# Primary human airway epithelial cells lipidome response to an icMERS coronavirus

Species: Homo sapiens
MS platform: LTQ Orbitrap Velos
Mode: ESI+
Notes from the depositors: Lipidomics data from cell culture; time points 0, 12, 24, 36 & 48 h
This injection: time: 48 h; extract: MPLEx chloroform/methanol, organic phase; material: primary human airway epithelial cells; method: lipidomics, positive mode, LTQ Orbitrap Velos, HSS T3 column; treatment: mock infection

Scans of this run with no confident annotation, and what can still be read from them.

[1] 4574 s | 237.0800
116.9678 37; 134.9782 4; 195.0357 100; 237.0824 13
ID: Probably not a sample metabolite as such: calcium adduct ion, CaC8H21O3S+.

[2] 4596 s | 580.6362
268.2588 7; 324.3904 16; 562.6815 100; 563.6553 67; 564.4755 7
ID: Reads as inorganic or metal-containing ion. A better scan would help confirm this.

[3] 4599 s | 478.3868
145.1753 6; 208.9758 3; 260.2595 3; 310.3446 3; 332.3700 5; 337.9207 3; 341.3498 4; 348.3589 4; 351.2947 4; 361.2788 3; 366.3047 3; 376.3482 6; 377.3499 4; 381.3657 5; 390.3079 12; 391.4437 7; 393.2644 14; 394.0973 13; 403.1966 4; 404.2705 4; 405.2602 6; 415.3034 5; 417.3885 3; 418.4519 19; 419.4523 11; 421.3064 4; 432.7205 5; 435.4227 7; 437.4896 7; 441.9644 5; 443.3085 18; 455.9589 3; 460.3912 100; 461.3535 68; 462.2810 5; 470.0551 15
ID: Tentative composition C29H52NO4+.

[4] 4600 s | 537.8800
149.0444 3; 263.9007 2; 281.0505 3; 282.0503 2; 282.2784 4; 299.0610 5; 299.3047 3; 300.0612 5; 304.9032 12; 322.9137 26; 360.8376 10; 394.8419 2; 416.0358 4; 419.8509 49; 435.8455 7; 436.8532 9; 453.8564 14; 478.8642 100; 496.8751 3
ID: Reads as inorganic or metal-containing ion.

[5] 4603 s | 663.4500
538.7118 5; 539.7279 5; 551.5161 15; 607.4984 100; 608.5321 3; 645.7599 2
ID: Ion formula C42H64O4P+; adduct and structure open. A better scan would help confirm this. Some main peaks are unassigned, so the spectrum may be mixed.

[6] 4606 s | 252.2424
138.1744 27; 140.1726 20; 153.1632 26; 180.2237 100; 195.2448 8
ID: Ion formula C15H30N3+; adduct and structure open. A better scan would help confirm this. Some main peaks are unassigned, so the spectrum may be mixed.

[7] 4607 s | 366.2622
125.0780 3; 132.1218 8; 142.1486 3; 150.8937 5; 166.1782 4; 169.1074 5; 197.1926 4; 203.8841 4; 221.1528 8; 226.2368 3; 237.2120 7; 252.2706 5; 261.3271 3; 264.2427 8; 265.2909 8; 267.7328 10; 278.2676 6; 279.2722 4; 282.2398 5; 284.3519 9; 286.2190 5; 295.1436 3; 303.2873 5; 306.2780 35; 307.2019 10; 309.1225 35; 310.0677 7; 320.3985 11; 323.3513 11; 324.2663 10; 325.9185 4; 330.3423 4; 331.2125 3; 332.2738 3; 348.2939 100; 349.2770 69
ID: Tentative composition C21H36NO4+. Some main peaks are unassigned, so the spectrum may be mixed.

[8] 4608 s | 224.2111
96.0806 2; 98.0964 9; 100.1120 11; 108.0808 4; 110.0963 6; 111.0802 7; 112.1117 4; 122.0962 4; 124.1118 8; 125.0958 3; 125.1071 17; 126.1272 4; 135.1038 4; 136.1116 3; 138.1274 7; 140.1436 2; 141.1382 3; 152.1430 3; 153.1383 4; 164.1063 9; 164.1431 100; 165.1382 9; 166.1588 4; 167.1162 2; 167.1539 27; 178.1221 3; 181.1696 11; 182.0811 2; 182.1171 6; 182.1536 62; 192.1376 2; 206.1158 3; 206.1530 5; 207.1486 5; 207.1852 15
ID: Ion C13H26N3+, likely [M+H]+ of C13H25N3; structure open.
Structure candidates for C13H25N3 [M+H]+, most likely first: CC(C)C1N2CC3(C)CN1CC(C)(C2)C3N 0.11 | something else 0.89
Peaks: 207.1852: C13H23N2+ (loss of NH3) | 181.1696: C11H21N2+ (loss of C2H5N) | 167.1539: C10H19N2+ (loss of C3H7N) | 165.1382: C10H17N2+ (loss of C3H9N) | 164.1431: C11H18N+ (loss of C2H8N2) | 153.1383: C9H17N2+ (loss of C4H9N) | 138.1274: C9H16N+ (loss of C4H10N2) | 125.1071: C7H13N2+ (loss of C6H13N) | 124.1118: C8H14N+ (loss of C5H12N2) | 122.0962: C8H12N+ (loss of C5H14N2) | 110.0963: C7H12N+ (loss of C6H14N2) | 100.1120: C6H14N+ (loss of C7H12N2) | 98.0964: C6H12N+ (loss of C7H14N2)
